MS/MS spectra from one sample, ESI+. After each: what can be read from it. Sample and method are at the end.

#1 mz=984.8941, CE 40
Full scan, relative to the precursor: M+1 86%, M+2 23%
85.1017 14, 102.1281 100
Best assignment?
Best ion formula, uncertain: C63H118NO6+. (p = 0.86). RT = 16.1 min.
Peaks: 85.1017: C6H13+

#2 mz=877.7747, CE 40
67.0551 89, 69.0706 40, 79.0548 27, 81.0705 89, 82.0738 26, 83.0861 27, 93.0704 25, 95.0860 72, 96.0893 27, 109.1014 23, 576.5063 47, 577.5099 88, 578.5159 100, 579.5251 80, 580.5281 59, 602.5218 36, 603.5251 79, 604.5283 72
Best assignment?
By mass alone: 109.1014 C8H13+, 95.0860 C7H11+, 93.0704 C7H9+, 83.0861 C6H11+, 81.0705 C6H9+, 79.0548 C6H7+, 69.0706 C5H9+, 67.0551 C5H7+. The spectrum may be mixed. RT = 16.1 min

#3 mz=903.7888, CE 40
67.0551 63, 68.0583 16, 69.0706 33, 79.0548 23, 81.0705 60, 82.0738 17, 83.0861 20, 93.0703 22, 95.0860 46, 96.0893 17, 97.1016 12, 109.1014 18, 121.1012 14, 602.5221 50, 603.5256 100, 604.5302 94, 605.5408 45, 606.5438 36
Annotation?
By mass alone: 121.1012 C9H13+, 109.1014 C8H13+, 97.1016 C7H13+, 95.0860 C7H11+, 93.0703 C7H9+, 83.0861 C6H11+, 81.0705 C6H9+, 79.0548 C6H7+, 69.0706 C5H9+, 67.0551 C5H7+. The spectrum may be mixed. RT = 16.1 min

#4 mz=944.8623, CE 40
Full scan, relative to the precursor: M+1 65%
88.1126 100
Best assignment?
Best ion formula, uncertain: C60H114NO6+. (p = 0.87). RT = 16.1 min

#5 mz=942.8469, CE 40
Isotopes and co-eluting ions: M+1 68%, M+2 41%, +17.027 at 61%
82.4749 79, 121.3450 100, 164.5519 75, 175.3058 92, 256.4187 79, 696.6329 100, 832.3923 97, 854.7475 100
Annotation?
Best ion formula, uncertain: C60H112NO6+. Much of the strong signal is not assigned to this ion. RT = 16.1 min

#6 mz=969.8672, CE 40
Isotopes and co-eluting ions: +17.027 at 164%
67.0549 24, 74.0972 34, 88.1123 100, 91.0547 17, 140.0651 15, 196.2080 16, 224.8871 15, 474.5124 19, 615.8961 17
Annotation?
Ion formula C62H114NO6+; adduct and structure open. Class: Glycerolipids. What was isolated is the M+1 isotope of that ion. (p = 0.90). RT = 16.1 min

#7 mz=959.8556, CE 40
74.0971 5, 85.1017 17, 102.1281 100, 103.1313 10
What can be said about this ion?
By mass alone: 102.1281 C6H16N+, 85.1017 C6H13+, 74.0971 C4H12N+. The spectrum may be mixed. RT = 16.1 min

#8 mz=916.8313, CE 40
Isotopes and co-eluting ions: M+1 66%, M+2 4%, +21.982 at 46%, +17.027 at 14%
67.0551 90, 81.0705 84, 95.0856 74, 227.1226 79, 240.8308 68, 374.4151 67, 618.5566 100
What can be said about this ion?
Best ion formula, uncertain: C58H110NO6+. RT = 16.2 min.
Peaks: 618.5566: C40H74O4+• | 95.0856: C7H11+ | 81.0705: C6H9+ | 67.0551: C5H7+

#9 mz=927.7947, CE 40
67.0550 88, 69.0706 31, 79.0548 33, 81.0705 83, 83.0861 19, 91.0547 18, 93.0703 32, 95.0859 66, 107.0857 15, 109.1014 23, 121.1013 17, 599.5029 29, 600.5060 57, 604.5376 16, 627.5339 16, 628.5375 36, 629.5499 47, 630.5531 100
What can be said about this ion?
By mass alone: 121.1013 C9H13+, 109.1014 C8H13+, 107.0857 C8H11+, 95.0859 C7H11+, 93.0703 C7H9+, 91.0547 C7H7+, 83.0861 C6H11+, 81.0705 C6H9+, 79.0548 C6H7+, 69.0706 C5H9+, 67.0550 C5H7+. Possible markers: 91.0547 (benzyl or tropylium). The spectrum may be mixed. RT = 16.2 min

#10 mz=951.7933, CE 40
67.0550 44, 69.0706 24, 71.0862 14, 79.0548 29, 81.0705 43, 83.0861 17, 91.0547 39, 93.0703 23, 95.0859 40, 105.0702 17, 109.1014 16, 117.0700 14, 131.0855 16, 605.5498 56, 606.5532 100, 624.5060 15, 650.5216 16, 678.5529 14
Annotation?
By mass alone: 131.0855 C10H11+, 117.0700 C9H9+, 109.1014 C8H13+, 105.0702 C8H9+, 95.0859 C7H11+, 93.0703 C7H9+, 91.0547 C7H7+, 83.0861 C6H11+, 81.0705 C6H9+, 79.0548 C6H7+, 71.0862 C5H11+, 69.0706 C5H9+, 67.0550 C5H7+. Possible markers: 91.0547 (benzyl or tropylium). The spectrum may be mixed. RT = 16.2 min

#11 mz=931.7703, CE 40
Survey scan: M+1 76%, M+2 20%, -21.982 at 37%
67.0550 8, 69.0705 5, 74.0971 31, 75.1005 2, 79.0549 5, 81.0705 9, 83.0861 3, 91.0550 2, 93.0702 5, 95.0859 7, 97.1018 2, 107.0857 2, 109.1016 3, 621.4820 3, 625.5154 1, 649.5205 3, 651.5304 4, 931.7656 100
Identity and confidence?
By mass alone: 109.1016 C8H13+, 107.0857 C8H11+, 97.1018 C7H13+, 95.0859 C7H11+, 93.0702 C7H9+, 91.0550 C7H7+, 83.0861 C6H11+, 81.0705 C6H9+, 79.0549 C6H7+, 74.0971 C4H12N+, 69.0705 C5H9+, 67.0550 C5H7+. RT = 16.2 min

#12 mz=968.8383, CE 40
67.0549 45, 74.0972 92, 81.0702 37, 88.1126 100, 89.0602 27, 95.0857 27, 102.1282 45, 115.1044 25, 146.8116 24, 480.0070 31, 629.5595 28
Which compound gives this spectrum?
By mass alone: 102.1282 C6H16N+, 95.0857 C7H11+, 89.0602 C4H9O2+, 88.1126 C5H14N+, 81.0702 C6H9+, 74.0972 C4H12N+, 67.0549 C5H7+. Possible markers: 89.0602 (polyethylene glycol unit). The spectrum may be mixed. RT = 16.2 min

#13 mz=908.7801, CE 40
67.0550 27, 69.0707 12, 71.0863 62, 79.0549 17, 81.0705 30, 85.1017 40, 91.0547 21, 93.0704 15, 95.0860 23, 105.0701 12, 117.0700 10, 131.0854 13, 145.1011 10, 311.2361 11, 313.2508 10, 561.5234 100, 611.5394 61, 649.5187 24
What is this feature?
Best ion formula, uncertain: C57H104NaO6+. The spectrum may be mixed. RT = 16.2 min

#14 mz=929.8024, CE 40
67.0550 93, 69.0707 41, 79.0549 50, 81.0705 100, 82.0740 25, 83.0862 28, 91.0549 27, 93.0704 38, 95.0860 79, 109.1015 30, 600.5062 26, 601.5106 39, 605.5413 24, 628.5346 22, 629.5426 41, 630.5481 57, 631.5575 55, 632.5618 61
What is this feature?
By mass alone: 109.1015 C8H13+, 95.0860 C7H11+, 93.0704 C7H9+, 91.0549 C7H7+, 83.0862 C6H11+, 81.0705 C6H9+, 79.0549 C6H7+, 69.0707 C5H9+, 67.0550 C5H7+. Possible markers: 91.0549 (benzyl or tropylium). The spectrum may be mixed. RT = 16.2 min

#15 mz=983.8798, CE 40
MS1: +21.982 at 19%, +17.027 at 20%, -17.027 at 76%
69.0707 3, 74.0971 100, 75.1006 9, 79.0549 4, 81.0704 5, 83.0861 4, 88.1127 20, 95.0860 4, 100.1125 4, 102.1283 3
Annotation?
By mass alone: 88.1127 C5H14N+, 74.0971 C4H12N+. RT = 16.2 min

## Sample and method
Organism or sample type: Mus musculus
Acquired on: Thermo Q Exactive Plus Orbitrap
Sample metadata: genotype: Fgf21 floxed control (wild type); time: 2 weeks post-surgery; material: heart; method: positive ion mode, reversed phase C18; treatment: sham surgery (control); sample source: Heart
Title: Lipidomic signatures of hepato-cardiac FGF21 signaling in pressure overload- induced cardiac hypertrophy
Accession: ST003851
